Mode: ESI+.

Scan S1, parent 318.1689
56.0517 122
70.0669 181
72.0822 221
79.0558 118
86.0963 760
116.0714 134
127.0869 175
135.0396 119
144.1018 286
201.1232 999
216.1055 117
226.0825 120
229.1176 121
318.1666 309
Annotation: Tentative composition C18H24NO4+. RT = 155 s

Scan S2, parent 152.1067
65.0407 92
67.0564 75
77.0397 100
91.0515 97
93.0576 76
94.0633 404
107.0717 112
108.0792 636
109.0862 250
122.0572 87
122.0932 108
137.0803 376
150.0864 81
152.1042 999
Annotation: Fragments with one fitting formula: 77.0397 C6H5+. No formula scored well. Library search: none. RT = 156 s

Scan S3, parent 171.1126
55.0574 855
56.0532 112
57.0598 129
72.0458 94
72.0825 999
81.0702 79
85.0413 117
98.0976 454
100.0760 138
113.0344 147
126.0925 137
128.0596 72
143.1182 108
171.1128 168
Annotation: Tentative composition C8H15N2O2+. This ion alone may not settle the call. Much of the strong signal is not assigned to this ion. RT = 156 s

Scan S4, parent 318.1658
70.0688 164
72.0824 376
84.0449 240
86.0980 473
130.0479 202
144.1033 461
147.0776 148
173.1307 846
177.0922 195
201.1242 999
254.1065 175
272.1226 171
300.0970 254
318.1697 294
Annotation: Tentative composition C13H24N3O6+. RT = 156 s

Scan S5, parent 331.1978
55.0564 97
72.0818 493 C4H10N+
82.0662 81 C5H8N+
87.0554 81 C3H7N2O+
98.0237 104 C4H4NO2+
127.0859 283 C6H11N2O+
141.1035 361 C7H13N2O+
152.0728 86
169.0961 319 C8H13N2O2+
186.1230 999 C8H16N3O2+
214.1211 165
218.1180 87 C13H16NO2+
227.1368 132 C6H19N4O5+
297.1467 98
Annotation: Tentatively Asn-Val-Val, CC(C)C(NC(=O)C(NC(=O)C(N)CC(N)=O)C(C)C)C(=O)O or a related isomer (C14H26N4O5, [M+H]+). Class: Polypeptides. Confidence 0.51. RT = 156 s.
Structure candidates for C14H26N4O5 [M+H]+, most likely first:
  Asn-Val-Val, CC(C)C(NC(=O)C(NC(=O)C(N)CC(N)=O)C(C)C)C(=O)O 0.51
  other 0.49

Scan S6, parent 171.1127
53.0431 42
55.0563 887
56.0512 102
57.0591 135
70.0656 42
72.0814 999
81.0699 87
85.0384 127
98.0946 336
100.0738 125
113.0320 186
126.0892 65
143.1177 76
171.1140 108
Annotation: Tentative composition C8H15N2O2+. This ion alone may not settle the call. Much of the strong signal is not assigned to this ion. RT = 157 s

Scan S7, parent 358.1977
69.0720 80
70.0671 390
84.0460 211
86.0981 999
102.0565 113
116.0713 690 C5H10NO2+
170.1182 57 C9H16NO2+
181.0972 85 C9H13N2O2+
197.1328 36
215.1392 838 C10H19N2O3+
226.1141 39
227.1026 542 C10H15N2O4+
243.1339 589 C11H19N2O4+
245.1146 49 C10H17N2O5+
Annotation: Ion formula C16H28N3O6+; adduct and structure open. Class: Carboxylic acids and derivatives. Confidence 1.00. RT = 157 s

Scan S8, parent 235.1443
65.0407 111
91.0546 374 C7H7+
119.0480 345 C8H7O+
135.0992 67
145.0714 72
147.0430 999 C9H7O2+
149.1059 67
161.1053 99
175.1236 182 C11H15N2+
179.0812 101 C9H11N2O2+
189.1068 83
217.0889 119
218.1223 81
235.1444 450 precursor
Annotation: C13H19N2O2+; most likely C13H18N2O2 as [M+H]+. No structure assigned. Confidence 0.87. RT = 158 s.
Structure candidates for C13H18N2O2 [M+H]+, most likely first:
  Coumaroyl putrescin, NCCCCNC(=O)C=Cc1ccc(O)cc1 0.31
  other 0.69

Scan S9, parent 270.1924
70.0682 128
85.0393 122 C3H5N2O+
98.0610 163 C5H8NO+
138.0563 85 C7H8NO2+
138.1259 119
141.0992 86
166.1220 127 C10H16NO+
183.1489 582 C10H19N2O+
210.1579 105
211.1434 999 C11H19N2O2+
225.1735 81
252.1222 76
253.1651 115 C12H21N4O2+
270.1920 634 precursor
Annotation: Tentatively cyclo(L-Leu-Arg), CC(C)CC1NC(=O)C(CCCNC(=N)N)NC1=O or a related isomer (C12H23N5O2, [M+H]+). Class: Carboxylic acids and derivatives. Confidence 0.52. RT = 158 s.
Structure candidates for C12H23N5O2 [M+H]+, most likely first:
  cyclo(L-Leu-Arg), CC(C)CC1NC(=O)C(CCCNC(=N)N)NC1=O 0.44
  CCC(C)C1NC(=O)C(CCCNC(=N)N)NC1=O (in silico) 0.07
  other 0.49

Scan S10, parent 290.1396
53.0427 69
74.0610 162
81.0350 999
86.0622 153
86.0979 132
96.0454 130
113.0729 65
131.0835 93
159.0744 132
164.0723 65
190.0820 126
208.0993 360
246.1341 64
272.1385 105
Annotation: Tentative composition C16H20NO4+. RT = 158 s

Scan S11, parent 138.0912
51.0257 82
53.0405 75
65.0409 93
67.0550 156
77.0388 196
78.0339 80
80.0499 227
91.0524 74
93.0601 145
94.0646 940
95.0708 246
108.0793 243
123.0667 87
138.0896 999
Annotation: Formula candidates: C8H12NO+, score 0.54. Top candidate: [M+H]+ of C8H11NO. Assuming C8H12NO+: main product ions: 94.0646 C6H8N+, 80.0499 C5H6N+, 78.0339 C5H4N+, 77.0388 C6H5+, 67.0550 C5H7+. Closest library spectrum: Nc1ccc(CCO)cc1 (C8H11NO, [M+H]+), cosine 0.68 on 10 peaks; too weak to name it. RT = 159 s

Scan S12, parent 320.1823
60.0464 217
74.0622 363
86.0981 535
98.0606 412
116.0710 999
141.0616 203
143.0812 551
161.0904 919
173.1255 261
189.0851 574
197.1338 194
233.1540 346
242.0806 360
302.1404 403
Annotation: Fragments with one fitting formula: 143.0812 C6H11N2O2+, 116.0710 C5H10NO2+. No formula scored well. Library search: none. RT = 159 s

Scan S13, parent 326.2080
70.0669 922
86.0964 138 C5H12N+
98.0605 44 C5H8NO+
116.0711 169 C5H10NO2+
126.0529 45
166.0532 25
183.1486 247 C10H19N2O+
211.1429 194 C11H19N2O2+
213.0530 17
213.1235 999 C10H17N2O3+
227.1010 54 C10H15N2O4+
308.1173 26
308.1477 23
326.2078 88 precursor
Annotation: Tentatively Ile-Pro-Pro, CCC(C)C(N)C(=O)N1CCCC1C(=O)N1CCCC1C(=O)O or a related isomer (C16H27N3O4, [M+H]+). Class: Polypeptides. Confidence 0.56. RT = 159 s.
Structure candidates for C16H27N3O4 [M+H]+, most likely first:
  Ile-Pro-Pro, CCC(C)C(N)C(=O)N1CCCC1C(=O)N1CCCC1C(=O)O 0.56
  Leu-Pro-Pro, CC(C)CC(N)C(=O)N1CCCC1C(=O)N1CCCC1C(=O)O 0.13
  other 0.31

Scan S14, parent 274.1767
55.0570 132
72.0819 999 C4H10N+
84.0459 258
86.0961 337 C5H12N+
118.0838 55
129.1022 769 C6H13N2O+
157.0942 86
157.1369 219
158.0798 450
170.0761 48
175.1080 223 C7H15N2O3+
178.1251 52
201.0500 52
206.1213 58
Annotation: Tentative composition C12H24N3O4+. A better scan would help confirm this. Confidence 0.68. RT = 160 s.
Structure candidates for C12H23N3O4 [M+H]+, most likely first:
  Gly-Val-Val, CC(C)C(NC(=O)C(NC(=O)CN)C(C)C)C(=O)O 0.29
  Val-Gly-Val, CC(C)C(N)C(=O)NCC(=O)NC(C(=O)O)C(C)C 0.03
  other 0.68

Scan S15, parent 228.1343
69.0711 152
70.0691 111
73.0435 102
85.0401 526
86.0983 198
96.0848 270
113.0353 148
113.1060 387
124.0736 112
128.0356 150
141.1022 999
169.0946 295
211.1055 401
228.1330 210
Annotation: Fragments with one fitting formula: 85.0401 C3H5N2O+, 69.0711 C5H9+. No formula scored well. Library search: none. RT = 162 s

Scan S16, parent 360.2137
56.0523 21
69.0719 112
84.0816 135 C5H10N+
86.0976 999 C5H12N+
87.1013 18
130.0862 500 C6H12NO2+
199.1807 584 C11H23N2O+
200.1830 21
203.1416 26
227.1750 147 C12H23N2O2+
243.1715 167 C12H23N2O3+
247.1282 164 C10H19N2O5+
271.1654 43 C13H23N2O4+
360.2132 42 precursor
Annotation: C16H30N3O6+; most likely C16H29N3O6 as [M+H]+. No structure assigned. Confidence 0.95. RT = 162 s.
Structure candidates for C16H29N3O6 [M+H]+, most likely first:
  Ile-Ile-Asp, CCC(C)C(N)C(=O)NC(C(=O)NC(CC(=O)O)C(=O)O)C(C)CC 0.11
  Ile-Leu-Asp, CCC(C)C(N)C(=O)NC(CC(C)C)C(=O)NC(CC(=O)O)C(=O)O 0.09
  Leu-Ile-Asp, CCC(C)C(NC(=O)C(N)CC(C)C)C(=O)NC(CC(=O)O)C(=O)O 0.08
  Leu-Leu-Asp, CC(C)CC(N)C(=O)NC(CC(C)C)C(=O)NC(CC(=O)O)C(=O)O 0.06
  other 0.66

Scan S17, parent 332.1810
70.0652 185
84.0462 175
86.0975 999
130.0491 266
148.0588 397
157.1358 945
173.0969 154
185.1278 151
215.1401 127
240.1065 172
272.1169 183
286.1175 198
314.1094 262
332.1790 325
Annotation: Tentative composition C14H26N3O6+. RT = 163 s

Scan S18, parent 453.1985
70.0669 301
84.0453 87 C4H6NO+
116.0711 110 C5H10NO2+
167.0819 33
195.0748 45
213.1234 999 C10H17N2O3+
226.1185 30
227.1010 48 C10H15N2O4+
241.0830 31
292.1267 29
337.1464 24
338.1270 52
338.1512 83 C19H20N3O3+
453.1936 71 precursor
Annotation: Ion formula C20H29N4O8+; adduct and structure open. Class: Polypeptides. Confidence 0.97. RT = 164 s.
Structure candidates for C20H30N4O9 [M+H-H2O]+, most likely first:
  NC(CCC(=O)O)C(=O)NC(CCC(=O)O)C(=O)N1CCCC1C(=O)N1CCCC1C(=O)O (in silico) 0.21
  other 0.79

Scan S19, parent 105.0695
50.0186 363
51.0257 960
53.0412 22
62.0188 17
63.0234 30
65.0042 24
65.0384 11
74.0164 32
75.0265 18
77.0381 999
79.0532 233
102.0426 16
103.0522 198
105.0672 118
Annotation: Ion formula C8H9+; adduct and structure open. This ion alone may not settle the call. Much of the strong signal is not assigned to this ion. RT = 164 s

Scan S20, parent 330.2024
70.0668 717
74.0605 149 C3H8NO+
86.0975 734 C5H12N+
116.0709 999 C5H10NO2+
125.1066 158 C7H13N2+
142.0829 141
142.1228 409 C8H16NO+
152.1060 275 C9H14NO+
169.1323 142
187.1423 531
215.1393 340 C10H19N2O3+
217.1174 316 C9H17N2O4+
227.1020 314 C10H15N2O4+
312.1388 136
Annotation: Tentatively Ile-Thr-Pro, CCC(C)C(N)C(=O)NC(C(=O)N1CCCC1C(=O)O)C(C)O or a related isomer (C15H27N3O5, [M+H]+). Class: Carboxylic acids and derivatives. Confidence 0.51. RT = 165 s.
Structure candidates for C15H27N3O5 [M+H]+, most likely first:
  Ile-Thr-Pro, CCC(C)C(N)C(=O)NC(C(=O)N1CCCC1C(=O)O)C(C)O 0.15
  Leu-Thr-Pro, CC(C)CC(N)C(=O)NC(C(=O)N1CCCC1C(=O)O)C(C)O 0.06
  other 0.79

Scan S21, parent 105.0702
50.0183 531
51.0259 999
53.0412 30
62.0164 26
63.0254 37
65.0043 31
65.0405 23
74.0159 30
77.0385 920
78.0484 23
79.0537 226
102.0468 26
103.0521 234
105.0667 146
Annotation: Tentative composition C8H9+. This ion alone may not settle the call. Much of the strong signal is not assigned to this ion. RT = 166 s

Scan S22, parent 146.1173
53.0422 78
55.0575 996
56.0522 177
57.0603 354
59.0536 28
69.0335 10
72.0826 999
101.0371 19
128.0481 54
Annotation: Ion formula C7H16NO2+; adduct and structure open. Much of the strong signal is not assigned to this ion. RT = 166 s

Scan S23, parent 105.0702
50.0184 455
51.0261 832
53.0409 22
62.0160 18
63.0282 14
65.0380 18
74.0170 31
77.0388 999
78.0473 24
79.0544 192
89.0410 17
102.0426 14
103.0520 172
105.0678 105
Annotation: Tentative composition C8H9+. This ion alone may not settle the call. Much of the strong signal is not assigned to this ion. RT = 167 s

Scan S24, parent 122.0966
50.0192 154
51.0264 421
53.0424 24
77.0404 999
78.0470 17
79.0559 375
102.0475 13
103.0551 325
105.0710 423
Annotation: Tentative composition C8H12N+. A better scan would help confirm this. Much of the strong signal is not assigned to this ion. RT = 167 s

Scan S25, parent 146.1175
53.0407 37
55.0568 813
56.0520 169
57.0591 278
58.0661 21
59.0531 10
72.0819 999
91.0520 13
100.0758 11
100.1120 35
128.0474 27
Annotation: Ion formula C7H16NO2+; adduct and structure open. Much of the strong signal is not assigned to this ion. RT = 168 s

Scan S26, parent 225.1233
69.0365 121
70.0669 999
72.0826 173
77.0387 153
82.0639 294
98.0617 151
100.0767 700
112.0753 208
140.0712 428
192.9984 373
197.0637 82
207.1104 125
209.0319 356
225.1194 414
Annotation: Ion formula C11H17N2O3+; adduct and structure open. A better scan would help confirm this. RT = 168 s

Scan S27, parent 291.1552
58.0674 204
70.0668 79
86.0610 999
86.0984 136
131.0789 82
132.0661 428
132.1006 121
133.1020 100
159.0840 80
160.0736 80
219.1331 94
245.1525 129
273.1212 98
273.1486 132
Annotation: Fragments with one fitting formula: 133.1020 C10H13+, 132.0661 C5H10NO3+, 86.0610 C4H8NO+. Formula candidates: C12H23N2O6+, score 0.30. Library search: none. RT = 168 s

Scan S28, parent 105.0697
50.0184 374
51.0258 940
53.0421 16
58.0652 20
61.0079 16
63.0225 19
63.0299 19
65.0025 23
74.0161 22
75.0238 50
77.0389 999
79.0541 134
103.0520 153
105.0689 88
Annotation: Ion formula C8H9+; adduct and structure open. This ion alone may not settle the call. Much of the strong signal is not assigned to this ion. RT = 168 s

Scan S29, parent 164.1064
77.0399 17
92.0499 31
104.0491 92 C7H6N+
105.0567 47
106.0628 28
120.0444 30
132.0438 23
133.0516 589
134.0604 349 C8H8NO+
136.0743 21
146.0582 33
148.0758 999 C9H10NO+
149.0834 446
164.1075 503 precursor
Annotation: C10H14NO+; most likely C10H13NO as [M+H]+. No structure assigned. Confidence 0.87. RT = 168 s

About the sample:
Source given for the study: vinegar
Acquired on: Agilent 5977B,  TripleTOF5600
This injection: material: commercial vinegar
Data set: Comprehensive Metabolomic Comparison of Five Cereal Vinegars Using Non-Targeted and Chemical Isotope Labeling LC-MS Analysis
Tags: GC-MS, LC-MS
